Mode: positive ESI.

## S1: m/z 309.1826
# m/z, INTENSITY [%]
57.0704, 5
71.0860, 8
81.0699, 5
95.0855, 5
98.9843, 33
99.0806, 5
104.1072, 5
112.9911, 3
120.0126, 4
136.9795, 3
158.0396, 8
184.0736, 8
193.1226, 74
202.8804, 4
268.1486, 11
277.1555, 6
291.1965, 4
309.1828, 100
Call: Ranked ion formulas (unconfirmed): C14H30O5P+ 0.36. Fragments with one fitting formula: 104.1072 C5H14NO+, 99.0806 C6H11O+, 95.0855 C7H11+, 81.0699 C6H9+, 71.0860 C5H11+, 57.0704 C4H9+. tR 657 s.

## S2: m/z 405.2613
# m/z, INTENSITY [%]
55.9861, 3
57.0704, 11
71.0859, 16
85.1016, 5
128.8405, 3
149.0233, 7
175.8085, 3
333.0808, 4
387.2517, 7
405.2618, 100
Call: Ranked ion formulas (unconfirmed): C22H38NaO5+ 0.26. Precursor loses H2O to 387.2517. Fragments with one fitting formula: 85.1016 C6H13+, 71.0859 C5H11+, 57.0704 C4H9+. tR 669 s.

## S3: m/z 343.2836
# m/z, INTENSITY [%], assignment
55.0548, 10, C4H7+
67.0547, 51, C5H7+
69.0703, 25, C5H9+
71.0495, 11, C4H7O+
71.0859, 13, C5H11+
79.0545, 15, C6H7+
81.0701, 80, C6H9+
83.0857, 11, C6H11+
85.1015, 15, C6H13+
93.0700, 22, C7H9+
95.0857, 78, C7H11+
97.1014, 14, C7H13+
99.0806, 13, C6H11O+
105.0698, 12, C8H9+
107.0856, 24, C8H11+
109.1014, 52, C8H13+
119.0857, 9, C9H11+
121.1013, 34, C9H13+
123.1170, 29, C9H15+
131.0859, 10, C10H11+
133.1014, 18, C10H13+
135.1168, 16, C10H15+
137.1329, 19, C10H17+
139.1119, 17, C9H15O+
147.1166, 19, C11H15+
149.0963, 10, C10H13O+
149.1329, 12, C11H17+
151.1485, 10, C11H19+
163.0755, 9, 
163.1487, 11, C12H19+
173.1328, 12, C13H17+
243.2112, 16, C18H27+
261.2220, 32, C18H29O+
279.2322, 100, C18H31O2+
302.1447, 10, 
307.2633, 12, C20H35O2+
Call: A weak lead: FA 18:1;O2 ethyl ester, C20H38O4, [M+H]+. Confidence 0.85. tR 681 s.

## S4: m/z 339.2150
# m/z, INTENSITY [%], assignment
52.0714, 3, 
55.0549, 3, C4H7+
57.0705, 4, C4H9+
60.0451, 7, 
67.0549, 14, C5H7+
69.0705, 9, C5H9+
70.9025, 3, 
71.0861, 5, C5H11+
81.0702, 16, C6H9+
82.0737, 6, 
83.0859, 8, C6H11+
85.1014, 4, C6H13+
91.8884, 8, 
95.0856, 19, C7H11+
96.0892, 7, 
97.0661, 4, 
97.1015, 9, C7H13+
107.0863, 4, C8H11+
109.1018, 9, C8H13+
121.1014, 7, C9H13+
123.1171, 8, C9H15+
135.1178, 5, C10H15+
137.1329, 4, C10H17+
149.1325, 4, C11H17+
229.1795, 4, C13H25O3+
231.7430, 5, 
262.2262, 5, 
280.2374, 4, 
297.2632, 14, 
304.3076, 4, 
322.3196, 6, 
339.2159, 100, C17H32NaO5+ (precursor)
Call: Tentative composition C17H32NaO5+. Another ion of the same compound would help confirm this. Confidence 0.84. tR 682 s.

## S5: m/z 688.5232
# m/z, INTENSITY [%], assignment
72.9267, 2, 
87.0442, 8, C4H7O2+
89.0599, 100, C4H9O2+
95.8582, 2, 
131.0702, 3, 
133.0861, 58, C6H13O3+
175.0959, 3, 
177.1122, 13, C8H17O4+
281.7689, 2, 
345.1963, 3, 
503.3060, 4, C22H47O12+
578.0278, 3, 
635.3138, 3, 
Call: Likely formula C34H70O12 ([M+NH4]+, ion C34H74NO12+). Likely class: Organooxygen compounds. Confidence 0.88. tR 683 s.
Ranked candidates for C34H70O12 [M+NH4]+: CCCCCCCCCCCCOCCOCCOCCOCCOCCOCCOCCOCCOCCOCCOCCO: 0.36; CCCCCCCCCCC(C)OCCOCCOCCOCCOCCOCCOCCOCCOCCOCCOCCO (in silico): 0.04; other: 0.60

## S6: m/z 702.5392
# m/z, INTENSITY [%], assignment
73.0649, 2, 
87.0443, 9, C4H7O2+
89.0599, 100, C4H9O2+
133.0860, 57, C6H13O3+
177.1124, 15, C8H17O4+
184.0752, 2, 
191.1495, 2, 
221.1400, 2, 
412.4076, 2, 
503.3056, 4, C22H47O12+
Call: Likely formula C35H72O12 ([M+NH4]+, ion C35H76NO12+). Likely class: Organooxygen compounds. Confidence 0.86. tR 696 s.
Ranked candidates for C35H72O12 [M+NH4]+: CCCCCCCCCCCCCOCCOCCOCCOCCOCCOCCOCCOCCOCCOCCOCCO: 0.46; CC(C)CCCCCCCCCCOCCOCCOCCOCCOCCOCCOCCOCCOCCOCCOCCO: 0.04; other: 0.50

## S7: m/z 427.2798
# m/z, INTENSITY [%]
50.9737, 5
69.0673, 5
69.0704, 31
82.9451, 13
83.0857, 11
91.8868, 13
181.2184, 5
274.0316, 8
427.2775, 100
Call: Fragments with one fitting formula: 83.0857 C6H11+, 69.0704 C5H9+. tR 701 s.

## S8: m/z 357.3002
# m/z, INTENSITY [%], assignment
55.0548, 33, C4H7+
57.0341, 9, C3H5O+
57.0705, 33, C4H9+
67.0547, 43, C5H7+
69.0703, 68, C5H9+
71.0859, 21, C5H11+
75.0445, 7, C3H7O2+
79.0544, 19, C6H7+
81.0701, 90, C6H9+
83.0857, 78, C6H11+
85.1014, 20, C6H13+
93.0699, 29, C7H9+
95.0857, 100, C7H11+
97.0649, 15, C6H9O+
97.1013, 70, C7H13+
107.0858, 42, C8H11+
109.1013, 59, C8H13+
111.0805, 14, C7H11O+
111.1171, 24, C8H15+
121.1013, 94, C9H13+
123.1168, 17, C9H15+
125.0965, 10, C8H13O+
125.1330, 6, C9H17+
128.0702, 6, 
135.1169, 80, C10H15+
137.1324, 7, C10H17+
139.1118, 9, C9H15O+
149.1330, 42, C11H17+
151.1480, 11, C11H19+
163.1486, 14, C12H19+
165.1641, 11, C12H21+
177.1637, 9, C13H21+
191.1798, 9, C14H23+
247.2425, 74, C18H31+
265.2528, 97, C18H33O+
339.2904, 87, C21H39O3+
Call: A weak lead: MG 18:1, C21H40O4, [M+H]+. Confidence 0.51. tR 713 s.

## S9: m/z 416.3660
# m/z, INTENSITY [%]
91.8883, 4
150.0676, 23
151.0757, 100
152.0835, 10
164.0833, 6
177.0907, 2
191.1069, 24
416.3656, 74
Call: Ranked ion formulas (unconfirmed): C24H51NO2P+ 0.15. Fragments with one fitting formula: 151.0757 C9H11O2+. tR 719 s.

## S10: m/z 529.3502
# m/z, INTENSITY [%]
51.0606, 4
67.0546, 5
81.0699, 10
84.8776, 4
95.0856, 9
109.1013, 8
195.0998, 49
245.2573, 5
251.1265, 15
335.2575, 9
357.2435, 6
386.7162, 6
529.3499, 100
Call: Ranked ion formulas (unconfirmed): C30H50NaO6+ 0.21. Fragments with one fitting formula: 109.1013 C8H13+, 95.0856 C7H11+, 81.0699 C6H9+, 67.0546 C5H7+. tR 720 s.

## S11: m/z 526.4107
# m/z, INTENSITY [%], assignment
51.9058, 5, 
67.0546, 37, C5H7+
81.0702, 15, C6H9+
83.0855, 8, C6H11+
91.8878, 8, 
95.0855, 22, C7H11+
101.1176, 6, 
109.1012, 59, C8H13+
117.8910, 7, 
119.0863, 8, C9H11+
155.1068, 17, C9H15O2+
173.1181, 16, C9H17O3+
229.1438, 100, C12H21O4+
263.2361, 8, 
337.2742, 89, C21H37O3+
397.2245, 9, 
491.3714, 31, 
Call: Likely formula C30H52O6 ([M+NH4]+, ion C30H56NO6+). Confidence 0.97. tR 731 s.

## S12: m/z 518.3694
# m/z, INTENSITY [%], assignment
57.0705, 31, C4H9+
67.0547, 8, C5H7+
69.0704, 5, C5H9+
71.0860, 25, C5H11+
81.0702, 23, C6H9+
83.0859, 20, C6H11+
85.1015, 14, C6H13+
89.0600, 22, 
91.8881, 15, 
95.0856, 41, C7H11+
97.1016, 26, C7H13+
109.1014, 18, C8H13+
111.1173, 14, C8H15+
123.1174, 13, C9H15+
125.1325, 7, C9H17+
137.1323, 10, C10H17+
145.0507, 15, C6H9O4+
151.1481, 9, C11H19+
249.2590, 13, 
267.2687, 100, C18H35O+
329.8456, 6, 
339.2910, 17, C21H39O3+
411.3094, 12, 
Call: Tentative composition C27H52NO8+. Confidence 0.79. tR 761 s.

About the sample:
Acquired on: Q Exactive
Study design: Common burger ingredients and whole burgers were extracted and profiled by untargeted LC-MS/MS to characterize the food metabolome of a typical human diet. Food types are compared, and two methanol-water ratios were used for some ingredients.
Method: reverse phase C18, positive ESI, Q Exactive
Extract: methanol-water 1:1
Material: Burger
Study: Burger ingredients common human diet
Accession: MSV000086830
